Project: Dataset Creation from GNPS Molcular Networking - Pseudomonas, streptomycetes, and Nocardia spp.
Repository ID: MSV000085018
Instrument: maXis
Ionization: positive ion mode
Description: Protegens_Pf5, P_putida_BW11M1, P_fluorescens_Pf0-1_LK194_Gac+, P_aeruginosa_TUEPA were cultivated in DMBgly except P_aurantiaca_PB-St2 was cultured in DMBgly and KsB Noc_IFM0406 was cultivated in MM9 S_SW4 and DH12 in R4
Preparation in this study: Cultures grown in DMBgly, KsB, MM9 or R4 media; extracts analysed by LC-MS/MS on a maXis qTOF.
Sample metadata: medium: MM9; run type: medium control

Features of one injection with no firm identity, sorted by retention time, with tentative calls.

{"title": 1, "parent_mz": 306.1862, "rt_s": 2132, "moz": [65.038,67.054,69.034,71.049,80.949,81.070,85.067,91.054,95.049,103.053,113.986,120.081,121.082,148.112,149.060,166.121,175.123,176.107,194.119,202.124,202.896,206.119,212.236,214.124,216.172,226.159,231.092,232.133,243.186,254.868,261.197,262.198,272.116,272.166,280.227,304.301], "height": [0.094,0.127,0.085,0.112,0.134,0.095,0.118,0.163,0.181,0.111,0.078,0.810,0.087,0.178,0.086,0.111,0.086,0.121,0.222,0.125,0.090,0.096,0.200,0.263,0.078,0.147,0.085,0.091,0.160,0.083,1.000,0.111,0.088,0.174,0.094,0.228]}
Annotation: Ion formula probably C16H29KNO2+. Another ion of the same compound would help confirm this. Some main peaks are unassigned, so the spectrum may be mixed.

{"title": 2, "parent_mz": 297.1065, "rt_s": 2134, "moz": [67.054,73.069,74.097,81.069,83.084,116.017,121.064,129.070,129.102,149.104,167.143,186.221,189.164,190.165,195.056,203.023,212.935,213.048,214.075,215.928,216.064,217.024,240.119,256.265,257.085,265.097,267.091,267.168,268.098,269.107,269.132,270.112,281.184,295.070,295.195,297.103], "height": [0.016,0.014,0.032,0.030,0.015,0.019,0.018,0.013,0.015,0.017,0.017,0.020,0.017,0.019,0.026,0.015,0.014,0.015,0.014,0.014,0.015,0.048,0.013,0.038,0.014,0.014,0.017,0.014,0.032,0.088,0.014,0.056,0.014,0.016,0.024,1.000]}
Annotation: Low-mass fragments fit 129.070 C10H9+, 74.097 C4H12N+, 67.054 C5H7+.

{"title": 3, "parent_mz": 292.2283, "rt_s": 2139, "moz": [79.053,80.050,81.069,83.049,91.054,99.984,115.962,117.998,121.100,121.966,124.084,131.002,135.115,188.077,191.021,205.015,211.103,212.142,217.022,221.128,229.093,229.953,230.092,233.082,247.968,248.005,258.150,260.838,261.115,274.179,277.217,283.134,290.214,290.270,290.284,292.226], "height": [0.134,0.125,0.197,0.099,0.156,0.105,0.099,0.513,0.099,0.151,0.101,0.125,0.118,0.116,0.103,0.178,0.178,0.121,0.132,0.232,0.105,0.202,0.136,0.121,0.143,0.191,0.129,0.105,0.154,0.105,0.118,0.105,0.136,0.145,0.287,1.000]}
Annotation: The ion is C16H31NNaO2+. Another ion of the same compound would help confirm this. Some main peaks are unassigned, so the spectrum may be mixed.

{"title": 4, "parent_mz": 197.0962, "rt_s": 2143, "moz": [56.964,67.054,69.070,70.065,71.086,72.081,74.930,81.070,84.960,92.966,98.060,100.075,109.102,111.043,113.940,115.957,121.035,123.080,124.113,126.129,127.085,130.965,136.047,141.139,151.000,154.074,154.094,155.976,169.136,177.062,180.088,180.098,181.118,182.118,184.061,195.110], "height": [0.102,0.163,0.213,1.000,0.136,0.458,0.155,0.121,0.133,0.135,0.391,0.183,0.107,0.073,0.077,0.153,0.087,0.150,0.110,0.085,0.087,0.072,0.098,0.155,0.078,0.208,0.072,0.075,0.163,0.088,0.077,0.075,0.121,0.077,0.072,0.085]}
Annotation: Low-mass fragments fit 72.081 C4H10N+.

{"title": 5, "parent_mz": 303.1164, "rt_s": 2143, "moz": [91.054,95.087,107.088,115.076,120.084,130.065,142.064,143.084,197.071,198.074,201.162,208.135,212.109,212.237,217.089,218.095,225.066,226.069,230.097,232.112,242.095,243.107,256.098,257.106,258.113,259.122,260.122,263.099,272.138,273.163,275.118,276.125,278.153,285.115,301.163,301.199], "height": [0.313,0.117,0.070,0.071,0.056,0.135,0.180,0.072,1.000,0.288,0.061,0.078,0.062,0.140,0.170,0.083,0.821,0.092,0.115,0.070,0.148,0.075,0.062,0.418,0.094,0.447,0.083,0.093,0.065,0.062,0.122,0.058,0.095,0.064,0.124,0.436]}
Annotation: Mass differences fit CO to 275.118, C6H6 to 225.066. Low-mass fragments fit 130.065 C9H8N+, 115.076 C6H11O2+, 91.054 C7H7+. Possible markers: 91.054 (benzyl or tropylium).

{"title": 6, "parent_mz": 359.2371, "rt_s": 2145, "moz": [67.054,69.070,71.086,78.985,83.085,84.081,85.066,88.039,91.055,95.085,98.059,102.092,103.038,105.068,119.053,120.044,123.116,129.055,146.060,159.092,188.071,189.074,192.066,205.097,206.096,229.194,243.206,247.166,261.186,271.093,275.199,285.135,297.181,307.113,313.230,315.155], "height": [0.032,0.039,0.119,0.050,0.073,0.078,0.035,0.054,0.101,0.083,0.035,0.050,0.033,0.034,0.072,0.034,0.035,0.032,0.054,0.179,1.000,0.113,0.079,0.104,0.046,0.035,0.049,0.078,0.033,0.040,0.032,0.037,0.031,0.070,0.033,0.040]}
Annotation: Tentatively C10:0 N-Acyl Tryptophan, CCCCCCCCCC(=O)NC(Cc1c[nH]c2ccccc12)C(=O)O or a related isomer (C21H30N2O3, [M+H]+).
Candidates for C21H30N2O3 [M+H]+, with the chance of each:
- C10:0 N-Acyl Tryptophan, CCCCCCCCCC(=O)NC(Cc1c[nH]c2ccccc12)C(=O)O (0.43)
- none of these (0.57)
Assigned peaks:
- 71.086 C5H11+
- 83.085 C6H11+
- 84.081 C5H10N+
- 88.039 C3H6NO2+
- 91.055 C7H7+
- 95.085 C7H11+
- 102.092 C5H12NO+
- 146.060 C9H8NO+
- 159.092 C10H11N2+
- 188.071 C11H10NO2+
- 192.066 C10H10NO3+
- 205.097 C11H13N2O2+

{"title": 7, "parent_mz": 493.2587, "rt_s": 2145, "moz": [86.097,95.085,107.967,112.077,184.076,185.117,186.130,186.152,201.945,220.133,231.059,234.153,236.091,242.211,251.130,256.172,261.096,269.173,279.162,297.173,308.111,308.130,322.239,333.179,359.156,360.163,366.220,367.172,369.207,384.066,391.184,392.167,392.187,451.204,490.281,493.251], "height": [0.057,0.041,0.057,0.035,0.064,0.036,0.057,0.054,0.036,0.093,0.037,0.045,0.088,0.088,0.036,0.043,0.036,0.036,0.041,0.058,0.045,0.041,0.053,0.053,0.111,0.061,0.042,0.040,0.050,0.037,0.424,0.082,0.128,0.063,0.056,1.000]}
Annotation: Low-mass fragments fit 95.085 C7H11+, 86.097 C5H12N+.

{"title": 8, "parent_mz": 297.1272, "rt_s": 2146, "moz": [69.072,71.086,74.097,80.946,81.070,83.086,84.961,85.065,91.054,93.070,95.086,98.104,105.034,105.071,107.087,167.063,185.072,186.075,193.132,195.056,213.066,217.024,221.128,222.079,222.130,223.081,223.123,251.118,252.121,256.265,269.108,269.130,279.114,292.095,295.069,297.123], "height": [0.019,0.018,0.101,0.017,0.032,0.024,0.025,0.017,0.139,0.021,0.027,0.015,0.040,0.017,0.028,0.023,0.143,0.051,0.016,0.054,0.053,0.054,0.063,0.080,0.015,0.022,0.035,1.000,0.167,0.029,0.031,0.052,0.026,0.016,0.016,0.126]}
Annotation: Tentative formulas, best first: C17H17N2O3+ (score 0.73, explains 65%). Top candidate: [M+H]+ of C17H16N2O3. If C17H17N2O3+: assigned ions: 269.130 C16H17N2O2+, 251.118 C16H15N2O+, 213.066 C12H9N2O2+, 195.056 C12H7N2O+, 105.034 C7H5O+, 91.054 C7H7+. Mass differences fit CH2O2 to 251.118.
